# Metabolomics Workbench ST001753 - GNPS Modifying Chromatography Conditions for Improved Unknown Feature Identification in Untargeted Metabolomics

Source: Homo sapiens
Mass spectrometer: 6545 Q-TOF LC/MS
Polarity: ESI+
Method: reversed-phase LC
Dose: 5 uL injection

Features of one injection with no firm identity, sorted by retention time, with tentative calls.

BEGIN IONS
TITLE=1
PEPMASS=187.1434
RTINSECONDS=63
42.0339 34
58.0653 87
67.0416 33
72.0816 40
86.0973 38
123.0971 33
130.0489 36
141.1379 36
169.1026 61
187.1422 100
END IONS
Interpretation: Precursor loses CH2O2 to 141.1379. Small ions: 141.1379 C8H17N2+, 86.0973 C5H12N+, 72.0816 C4H10N+, 58.0653 C3H8N+, 42.0339 C2H4N+. Commonly read as 86.0973 (leucine or isoleucine immonium), though other structures fit.

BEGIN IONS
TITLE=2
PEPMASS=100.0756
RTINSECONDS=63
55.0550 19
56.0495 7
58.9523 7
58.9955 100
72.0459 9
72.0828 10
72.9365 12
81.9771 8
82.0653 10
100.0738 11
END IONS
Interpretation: Composition C5H10NO+; not identified further. Much of the strong signal is not assigned to this ion.

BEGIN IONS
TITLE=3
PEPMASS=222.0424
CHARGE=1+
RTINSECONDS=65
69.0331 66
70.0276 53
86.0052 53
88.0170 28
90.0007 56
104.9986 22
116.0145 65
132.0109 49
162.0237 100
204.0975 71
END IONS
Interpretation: Precursor loses C5H8O4 to 90.0007. Small ions: 70.0276 C3H4NO+.
